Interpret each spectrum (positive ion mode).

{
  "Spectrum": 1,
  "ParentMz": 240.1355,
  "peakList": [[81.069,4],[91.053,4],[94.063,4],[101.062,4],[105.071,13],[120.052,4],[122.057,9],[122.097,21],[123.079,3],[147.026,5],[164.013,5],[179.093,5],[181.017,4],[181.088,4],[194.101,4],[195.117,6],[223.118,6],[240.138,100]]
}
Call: Best ion formula, uncertain: C16H18NO+. This scan alone may not settle the call. Elutes at 275 s.

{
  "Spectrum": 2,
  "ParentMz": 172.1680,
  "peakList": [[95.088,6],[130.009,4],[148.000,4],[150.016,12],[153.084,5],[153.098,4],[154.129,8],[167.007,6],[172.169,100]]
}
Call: The ion is C10H22NO+. This scan alone may not settle the call. Elutes at 277 s.

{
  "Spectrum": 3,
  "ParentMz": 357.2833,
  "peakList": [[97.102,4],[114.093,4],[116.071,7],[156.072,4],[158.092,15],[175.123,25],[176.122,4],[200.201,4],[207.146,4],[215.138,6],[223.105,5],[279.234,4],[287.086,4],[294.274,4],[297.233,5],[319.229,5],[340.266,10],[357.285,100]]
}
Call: Tentatively Arg-C12:0, CCCCCCCCCCCC(=O)NC(CCCNC(=N)N)C(=O)O or a related isomer (C18H36N4O3, [M+H]+). Elutes at 279 s.
Ranked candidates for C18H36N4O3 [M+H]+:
  Arg-C12:0, CCCCCCCCCCCC(=O)NC(CCCNC(=N)N)C(=O)O (0.43)
  something else (0.57)
Peak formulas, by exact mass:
  97.102: C7H13+
  114.093: C6H12NO+
  116.071: C5H10NO2+
  158.092: C6H12N3O2+
  175.123: C11H15N2+
  200.201: C12H26NO+
  207.146: C7H19N4O3+
  215.138: C10H19N2O3+
  357.285: C18H37N4O3+ precursor

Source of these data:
Organism: Staphylococcus aureus
MS platform: maXis
Preparation in this study: Mouse samples and SA113 culture extracts (EtOAc/CHCl3 or MeOH) analysed by LC-MS on a maXis qTOF instrument.
Sample: extract: ethyl acetate/chloroform; strain: SA113
Title: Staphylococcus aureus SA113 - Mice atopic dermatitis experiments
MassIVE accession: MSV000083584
